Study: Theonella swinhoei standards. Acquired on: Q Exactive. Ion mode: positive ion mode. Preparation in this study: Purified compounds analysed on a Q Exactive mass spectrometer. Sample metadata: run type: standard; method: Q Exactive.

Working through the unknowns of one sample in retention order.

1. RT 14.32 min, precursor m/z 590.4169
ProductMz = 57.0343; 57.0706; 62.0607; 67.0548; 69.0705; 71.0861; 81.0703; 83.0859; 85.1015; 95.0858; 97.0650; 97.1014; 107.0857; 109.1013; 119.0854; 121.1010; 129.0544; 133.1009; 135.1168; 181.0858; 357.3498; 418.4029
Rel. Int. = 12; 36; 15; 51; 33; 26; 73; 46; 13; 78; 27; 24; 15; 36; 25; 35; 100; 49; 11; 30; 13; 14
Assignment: Ion C31H61NO7P+, likely [M+H]+ of C31H60NO7P; structure open. Likely class: Glycerophospholipids. Confidence 0.87.
Peak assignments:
57.0343 C3H5O+
57.0706 C4H9+
62.0607 C2H8NO+
67.0548 C5H7+
69.0705 C5H9+
71.0861 C5H11+
81.0703 C6H9+
83.0859 C6H11+
85.1015 C6H13+
95.0858 C7H11+
97.0650 C6H9O+
97.1014 C7H13+
107.0857 C8H11+
109.1013 C8H13+
119.0854 C9H11+
121.1010 C9H13+
129.0544 C6H9O3+
133.1009 C10H13+
135.1168 C10H15+
181.0858 C10H13O3+

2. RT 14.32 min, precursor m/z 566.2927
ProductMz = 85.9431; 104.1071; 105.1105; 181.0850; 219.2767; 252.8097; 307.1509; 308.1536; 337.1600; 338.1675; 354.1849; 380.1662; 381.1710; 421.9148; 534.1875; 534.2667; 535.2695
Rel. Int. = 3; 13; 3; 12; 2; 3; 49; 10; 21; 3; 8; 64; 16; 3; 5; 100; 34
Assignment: Tentatively C=C1CC(OC)(C(O)C(=O)NC2OCOC3C2OC(CC(O)CCCC=O)C(C)(C)C3OC)OC(C)C1C or a related isomer (C27H45NO10, [M+Na]+). Likely class: Pyranodioxins. Confidence 0.50.
Possible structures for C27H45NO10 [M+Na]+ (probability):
42% C=C1CC(OC)(C(O)C(=O)NC2OCOC3C2OC(CC(O)CCCC=O)C(C)(C)C3OC)OC(C)C1C
21% C=C1CC(OC)(C(O)C(=O)NC2OCOC3C2OC(CC2CCCC(O)O2)C(C)(C)C3OC)OC(C)C1C
7% C=C1CC(OC)(C(O)C(=O)NC2OCOC3CC(C)(C)C(CC(O)CCCC(=O)OC)OC32)OC(C)C1C
30% not listed
Peak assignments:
104.1071 C5H14NO+
534.2667 C26H41NNaO9+ (loss of CH4O)

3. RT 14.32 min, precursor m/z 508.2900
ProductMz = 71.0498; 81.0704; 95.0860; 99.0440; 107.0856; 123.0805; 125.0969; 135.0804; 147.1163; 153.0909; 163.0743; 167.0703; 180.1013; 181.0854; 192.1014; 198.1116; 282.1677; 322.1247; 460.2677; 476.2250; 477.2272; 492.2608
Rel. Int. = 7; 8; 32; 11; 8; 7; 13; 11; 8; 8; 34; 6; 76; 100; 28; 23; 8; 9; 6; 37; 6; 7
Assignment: Small ions: 125.0969 C8H13O+, 107.0856 C8H11+, 95.0860 C7H11+, 81.0704 C6H9+, 71.0498 C4H7O+.

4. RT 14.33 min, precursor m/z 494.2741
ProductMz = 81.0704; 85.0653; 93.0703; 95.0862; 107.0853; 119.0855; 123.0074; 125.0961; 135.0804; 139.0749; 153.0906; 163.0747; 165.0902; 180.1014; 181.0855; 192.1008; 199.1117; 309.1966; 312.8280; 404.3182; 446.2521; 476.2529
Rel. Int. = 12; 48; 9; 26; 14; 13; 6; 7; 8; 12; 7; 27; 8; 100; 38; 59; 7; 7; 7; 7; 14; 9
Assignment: Tentative composition C26H40NO8+. This scan alone may not settle the call. Confidence 0.86.
Peak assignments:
81.0704 C6H9+
85.0653 C5H9O+
93.0703 C7H9+
95.0862 C7H11+
107.0853 C8H11+
119.0855 C9H11+
125.0961 C8H13O+
135.0804 C9H11O+
139.0749 C8H11O2+
153.0906 C9H13O2+
180.1014 C10H14NO2+
181.0855 C10H13O3+
199.1117 C14H15O+

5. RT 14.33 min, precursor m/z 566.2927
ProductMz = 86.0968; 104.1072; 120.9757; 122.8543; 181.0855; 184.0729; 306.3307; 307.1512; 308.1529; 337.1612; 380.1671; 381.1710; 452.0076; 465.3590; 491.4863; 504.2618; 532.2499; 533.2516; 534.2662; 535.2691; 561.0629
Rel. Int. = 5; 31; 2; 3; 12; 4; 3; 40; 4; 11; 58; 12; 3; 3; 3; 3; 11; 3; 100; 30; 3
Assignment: Tentatively C=C1CC(OC)(C(O)C(=O)NC2OCOC3C2OC(CC(O)CCCC=O)C(C)(C)C3OC)OC(C)C1C or a related isomer (C27H45NO10, [M+Na]+). Likely class: Pyranodioxins. Confidence 0.50.
Possible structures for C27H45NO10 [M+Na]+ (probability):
42% C=C1CC(OC)(C(O)C(=O)NC2OCOC3C2OC(CC(O)CCCC=O)C(C)(C)C3OC)OC(C)C1C
21% C=C1CC(OC)(C(O)C(=O)NC2OCOC3C2OC(CC2CCCC(O)O2)C(C)(C)C3OC)OC(C)C1C
7% C=C1CC(OC)(C(O)C(=O)NC2OCOC3CC(C)(C)C(CC(O)CCCC(=O)OC)OC32)OC(C)C1C
30% not listed
Peak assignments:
86.0968 C5H12N+
104.1072 C5H14NO+
181.0855 C10H13O3+
307.1512 C15H24NaO5+
534.2662 C26H41NNaO9+ (loss of CH4O)

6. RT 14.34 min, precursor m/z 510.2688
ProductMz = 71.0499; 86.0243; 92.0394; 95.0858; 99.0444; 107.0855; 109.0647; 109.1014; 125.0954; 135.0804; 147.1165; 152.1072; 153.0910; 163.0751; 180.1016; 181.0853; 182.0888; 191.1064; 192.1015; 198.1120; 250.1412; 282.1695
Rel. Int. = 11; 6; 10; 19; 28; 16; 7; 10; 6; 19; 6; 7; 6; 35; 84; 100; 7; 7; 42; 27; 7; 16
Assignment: The ion is C26H40NO9+. Confidence 0.97.
Peak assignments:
71.0499 C4H7O+
86.0243 C3H4NO2+
95.0858 C7H11+
99.0444 C5H7O2+
107.0855 C8H11+
109.0647 C7H9O+
109.1014 C8H13+
135.0804 C9H11O+
147.1165 C11H15+
152.1072 C9H14NO+
153.0910 C9H13O2+
163.0751 C10H11O2+
180.1016 C10H14NO2+
191.1064 C12H15O2+
192.1015 C11H14NO2+
282.1695 C15H24NO4+

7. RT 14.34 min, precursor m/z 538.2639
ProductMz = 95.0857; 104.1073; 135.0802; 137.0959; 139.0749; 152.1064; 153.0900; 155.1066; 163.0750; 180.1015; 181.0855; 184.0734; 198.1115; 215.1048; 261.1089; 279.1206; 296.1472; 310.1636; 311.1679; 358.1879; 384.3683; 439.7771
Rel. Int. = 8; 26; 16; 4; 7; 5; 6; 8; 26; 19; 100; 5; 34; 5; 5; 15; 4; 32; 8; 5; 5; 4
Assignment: Tentative composition C27H40NO10+. Confidence 0.85.
Peak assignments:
95.0857 C7H11+
104.1073 C5H14NO+
135.0802 C9H11O+
137.0959 C9H13O+
139.0749 C8H11O2+
152.1064 C9H14NO+
155.1066 C9H15O2+
163.0750 C10H11O2+
180.1015 C10H14NO2+
181.0855 C10H13O3+
358.1879 C17H28NO7+ (loss of C10H12O3)

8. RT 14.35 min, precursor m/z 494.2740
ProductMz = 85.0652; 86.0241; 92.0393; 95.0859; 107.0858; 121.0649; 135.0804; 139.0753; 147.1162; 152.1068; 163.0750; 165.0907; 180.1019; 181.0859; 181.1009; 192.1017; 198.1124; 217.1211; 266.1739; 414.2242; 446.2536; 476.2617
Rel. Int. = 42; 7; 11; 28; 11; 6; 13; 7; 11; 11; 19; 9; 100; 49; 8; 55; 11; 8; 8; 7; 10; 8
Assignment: Tentative composition C26H40NO8+. Confidence 0.83.
Peak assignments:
85.0652 C5H9O+
86.0241 C3H4NO2+
95.0859 C7H11+
107.0858 C8H11+
121.0649 C8H9O+
135.0804 C9H11O+
139.0753 C8H11O2+
152.1068 C9H14NO+
163.0750 C10H11O2+
165.0907 C10H13O2+
180.1019 C10H14NO2+
181.0859 C10H13O3+
181.1009 C14H13+
192.1017 C11H14NO2+
198.1124 C10H16NO3+
446.2536 C25H36NO6+ (loss of CH4O2)

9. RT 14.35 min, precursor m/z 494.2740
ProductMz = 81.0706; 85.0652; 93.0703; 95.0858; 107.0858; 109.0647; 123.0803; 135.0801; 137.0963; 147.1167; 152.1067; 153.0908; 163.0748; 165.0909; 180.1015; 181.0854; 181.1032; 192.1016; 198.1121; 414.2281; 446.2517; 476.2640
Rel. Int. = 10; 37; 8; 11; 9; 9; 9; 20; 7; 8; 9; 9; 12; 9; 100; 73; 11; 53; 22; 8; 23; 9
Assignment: Tentative composition C26H40NO8+. Confidence 0.87.
Peak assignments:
81.0706 C6H9+
85.0652 C5H9O+
93.0703 C7H9+
95.0858 C7H11+
107.0858 C8H11+
109.0647 C7H9O+
123.0803 C8H11O+
135.0801 C9H11O+
137.0963 C9H13O+
147.1167 C11H15+
152.1067 C9H14NO+
153.0908 C9H13O2+
163.0748 C10H11O2+
165.0909 C10H13O2+
180.1015 C10H14NO2+
192.1016 C11H14NO2+
198.1121 C10H16NO3+
414.2281 C24H32NO5+ (loss of C2H8O3)
476.2640 C26H38NO7+ (loss of H2O)

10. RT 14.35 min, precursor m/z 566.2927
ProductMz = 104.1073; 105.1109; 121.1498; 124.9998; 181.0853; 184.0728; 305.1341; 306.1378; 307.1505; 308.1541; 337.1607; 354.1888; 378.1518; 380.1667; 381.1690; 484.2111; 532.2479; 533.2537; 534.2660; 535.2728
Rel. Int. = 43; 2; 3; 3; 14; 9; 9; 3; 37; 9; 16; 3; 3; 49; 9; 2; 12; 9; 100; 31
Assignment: Ion C27H45NNaO10+, likely [M+Na]+ of C27H45NO10; structure open.

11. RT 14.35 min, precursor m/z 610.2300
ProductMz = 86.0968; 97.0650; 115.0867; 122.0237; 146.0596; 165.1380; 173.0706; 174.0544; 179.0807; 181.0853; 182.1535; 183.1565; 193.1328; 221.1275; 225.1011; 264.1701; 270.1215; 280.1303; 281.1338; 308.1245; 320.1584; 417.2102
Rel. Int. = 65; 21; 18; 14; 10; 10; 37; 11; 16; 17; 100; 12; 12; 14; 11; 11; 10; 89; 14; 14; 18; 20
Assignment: Small ions: 115.0867 C5H11N2O+, 97.0650 C6H9O+, 86.0968 C5H12N+. Commonly read as 86.0968 (leucine or isoleucine immonium), though other structures fit.

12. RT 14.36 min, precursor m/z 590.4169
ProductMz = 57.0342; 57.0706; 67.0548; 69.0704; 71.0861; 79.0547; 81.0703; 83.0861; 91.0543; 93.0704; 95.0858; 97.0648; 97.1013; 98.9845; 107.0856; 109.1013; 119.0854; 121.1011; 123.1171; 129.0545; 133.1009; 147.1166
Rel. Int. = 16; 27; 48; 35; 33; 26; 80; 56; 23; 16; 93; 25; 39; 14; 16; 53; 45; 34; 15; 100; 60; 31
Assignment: Ion C31H61NO7P+, likely [M+H]+ of C31H60NO7P; structure open. Likely class: Glycerophospholipids. Confidence 0.87.
Peak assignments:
57.0342 C3H5O+
57.0706 C4H9+
67.0548 C5H7+
69.0704 C5H9+
71.0861 C5H11+
79.0547 C6H7+
81.0703 C6H9+
83.0861 C6H11+
91.0543 C7H7+
93.0704 C7H9+
95.0858 C7H11+
97.0648 C6H9O+
97.1013 C7H13+
98.9845 H4O4P+
107.0856 C8H11+
109.1013 C8H13+
119.0854 C9H11+
121.1011 C9H13+
123.1171 C9H15+
129.0545 C6H9O3+
133.1009 C10H13+
147.1166 C11H15+

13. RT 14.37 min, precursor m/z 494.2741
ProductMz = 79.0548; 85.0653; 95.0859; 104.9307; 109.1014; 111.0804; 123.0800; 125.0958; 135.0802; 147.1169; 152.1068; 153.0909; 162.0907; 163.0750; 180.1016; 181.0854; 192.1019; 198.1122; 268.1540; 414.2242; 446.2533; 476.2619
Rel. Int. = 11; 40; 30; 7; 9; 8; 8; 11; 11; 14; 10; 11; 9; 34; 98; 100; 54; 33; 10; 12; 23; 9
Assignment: Tentative composition C26H40NO8+. Confidence 0.87.
Peak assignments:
79.0548 C6H7+
85.0653 C5H9O+
95.0859 C7H11+
109.1014 C8H13+
111.0804 C7H11O+
123.0800 C8H11O+
125.0958 C8H13O+
135.0802 C9H11O+
147.1169 C11H15+
152.1068 C9H14NO+
153.0909 C9H13O2+
163.0750 C10H11O2+
180.1016 C10H14NO2+
181.0854 C10H13O3+
192.1019 C11H14NO2+
198.1122 C10H16NO3+
268.1540 C14H22NO4+
414.2242 C21H34O8+•
446.2533 C25H36NO6+ (loss of CH4O2)

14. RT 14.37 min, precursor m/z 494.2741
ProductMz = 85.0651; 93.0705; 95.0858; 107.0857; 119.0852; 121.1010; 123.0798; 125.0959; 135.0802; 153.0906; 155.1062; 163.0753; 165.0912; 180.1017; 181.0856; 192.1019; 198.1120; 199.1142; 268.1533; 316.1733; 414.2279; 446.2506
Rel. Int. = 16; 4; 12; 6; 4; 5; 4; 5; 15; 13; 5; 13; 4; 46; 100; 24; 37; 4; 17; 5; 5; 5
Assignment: Tentative composition C26H40NO8+. Confidence 0.87.
Peak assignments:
85.0651 C5H9O+
95.0858 C7H11+
107.0857 C8H11+
121.1010 C9H13+
123.0798 C8H11O+
125.0959 C8H13O+
135.0802 C9H11O+
153.0906 C9H13O2+
155.1062 C9H15O2+
163.0753 C10H11O2+
180.1017 C10H14NO2+
181.0856 C10H13O3+
192.1019 C11H14NO2+
414.2279 C24H32NO5+ (loss of C2H8O3)

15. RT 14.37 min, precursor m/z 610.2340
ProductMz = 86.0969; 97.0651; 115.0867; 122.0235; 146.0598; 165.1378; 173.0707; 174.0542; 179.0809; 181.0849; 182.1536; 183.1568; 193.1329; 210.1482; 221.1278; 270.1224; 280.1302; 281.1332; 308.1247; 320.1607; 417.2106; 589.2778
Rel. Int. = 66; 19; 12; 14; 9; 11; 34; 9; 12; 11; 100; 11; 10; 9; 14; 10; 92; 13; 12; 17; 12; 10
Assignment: Small ions: 115.0867 C5H11N2O+, 97.0651 C6H9O+, 86.0969 C5H12N+. Commonly read as 86.0969 (leucine or isoleucine immonium), though other structures fit.

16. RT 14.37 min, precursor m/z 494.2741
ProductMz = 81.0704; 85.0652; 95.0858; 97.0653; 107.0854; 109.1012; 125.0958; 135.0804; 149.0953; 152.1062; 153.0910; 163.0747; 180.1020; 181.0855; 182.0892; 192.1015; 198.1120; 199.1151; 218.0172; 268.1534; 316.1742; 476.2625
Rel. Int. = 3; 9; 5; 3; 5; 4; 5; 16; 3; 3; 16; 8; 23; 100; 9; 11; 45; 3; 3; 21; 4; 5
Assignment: Tentative composition C26H40NO8+. Confidence 0.87.
Peak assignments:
85.0652 C5H9O+
95.0858 C7H11+
107.0854 C8H11+
125.0958 C8H13O+
135.0804 C9H11O+
153.0910 C9H13O2+
180.1020 C10H14NO2+
181.0855 C10H13O3+
192.1015 C11H14NO2+

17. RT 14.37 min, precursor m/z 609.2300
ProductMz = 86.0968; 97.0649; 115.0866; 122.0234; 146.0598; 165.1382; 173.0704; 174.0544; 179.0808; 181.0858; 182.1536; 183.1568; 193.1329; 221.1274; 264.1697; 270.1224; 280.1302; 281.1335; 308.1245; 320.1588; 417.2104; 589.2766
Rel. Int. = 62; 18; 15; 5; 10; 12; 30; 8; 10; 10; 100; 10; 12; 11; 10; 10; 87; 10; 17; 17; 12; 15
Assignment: Small ions: 115.0866 C5H11N2O+, 97.0649 C6H9O+, 86.0968 C5H12N+. Commonly read as 86.0968 (leucine or isoleucine immonium), though other structures fit.

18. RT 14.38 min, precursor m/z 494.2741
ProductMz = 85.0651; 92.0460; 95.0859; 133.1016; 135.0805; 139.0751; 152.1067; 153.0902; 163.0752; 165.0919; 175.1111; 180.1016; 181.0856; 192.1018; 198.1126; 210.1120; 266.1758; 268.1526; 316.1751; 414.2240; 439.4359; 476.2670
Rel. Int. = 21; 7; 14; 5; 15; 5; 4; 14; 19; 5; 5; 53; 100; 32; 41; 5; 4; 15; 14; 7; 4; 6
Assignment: Tentative composition C26H40NO8+. Confidence 0.87.
Peak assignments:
85.0651 C5H9O+
95.0859 C7H11+
133.1016 C10H13+
135.0805 C9H11O+
139.0751 C8H11O2+
152.1067 C9H14NO+
163.0752 C10H11O2+
165.0919 C10H13O2+
180.1016 C10H14NO2+
181.0856 C10H13O3+
192.1018 C11H14NO2+
198.1126 C10H16NO3+
266.1758 C15H24NO3+
316.1751 C15H26NO6+ (loss of C11H14O2)
476.2670 C26H38NO7+ (loss of H2O)

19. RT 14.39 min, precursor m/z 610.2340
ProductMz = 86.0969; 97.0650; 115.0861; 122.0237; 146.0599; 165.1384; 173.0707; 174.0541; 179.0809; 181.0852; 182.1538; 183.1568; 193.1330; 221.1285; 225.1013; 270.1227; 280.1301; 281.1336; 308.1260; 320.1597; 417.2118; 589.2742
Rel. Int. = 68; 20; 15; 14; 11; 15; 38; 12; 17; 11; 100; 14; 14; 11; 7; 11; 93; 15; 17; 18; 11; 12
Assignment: Small ions: 165.1384 C10H17N2+, 97.0650 C6H9O+, 86.0969 C5H12N+. Commonly read as 86.0969 (leucine or isoleucine immonium), though other structures fit.

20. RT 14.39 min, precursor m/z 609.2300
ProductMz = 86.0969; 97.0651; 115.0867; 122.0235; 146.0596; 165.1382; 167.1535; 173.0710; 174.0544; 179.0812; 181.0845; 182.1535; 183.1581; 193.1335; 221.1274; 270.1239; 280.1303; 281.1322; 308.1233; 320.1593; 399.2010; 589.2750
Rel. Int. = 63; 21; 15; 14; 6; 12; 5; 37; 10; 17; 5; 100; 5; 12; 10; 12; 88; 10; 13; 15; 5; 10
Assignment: Small ions: 115.0867 C5H11N2O+, 97.0651 C6H9O+, 86.0969 C5H12N+. Commonly read as 86.0969 (leucine or isoleucine immonium), though other structures fit.

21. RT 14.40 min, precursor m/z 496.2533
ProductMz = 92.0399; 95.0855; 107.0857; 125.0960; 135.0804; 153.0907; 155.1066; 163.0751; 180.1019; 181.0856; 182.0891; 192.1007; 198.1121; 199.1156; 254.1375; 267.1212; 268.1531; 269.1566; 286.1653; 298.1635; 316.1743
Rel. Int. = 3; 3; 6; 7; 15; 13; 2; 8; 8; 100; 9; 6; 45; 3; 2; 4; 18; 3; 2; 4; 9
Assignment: Ion C25H38NO9+, likely [M+H]+ of C25H37NO9; structure open. Confidence 0.85.
Peak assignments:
107.0857 C8H11+
125.0960 C8H13O+
135.0804 C9H11O+
153.0907 C9H13O2+
163.0751 C10H11O2+
180.1019 C10H14NO2+
181.0856 C10H13O3+
198.1121 C10H16NO3+

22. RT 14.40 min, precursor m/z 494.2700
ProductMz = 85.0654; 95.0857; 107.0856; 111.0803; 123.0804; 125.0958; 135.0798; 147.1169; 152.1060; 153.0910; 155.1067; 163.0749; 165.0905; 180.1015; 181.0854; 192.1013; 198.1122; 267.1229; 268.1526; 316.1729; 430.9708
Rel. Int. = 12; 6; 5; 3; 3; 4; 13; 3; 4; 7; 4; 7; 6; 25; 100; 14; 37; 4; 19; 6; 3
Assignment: Small ions: 107.0856 C8H11+, 95.0857 C7H11+, 85.0654 C5H9O+.
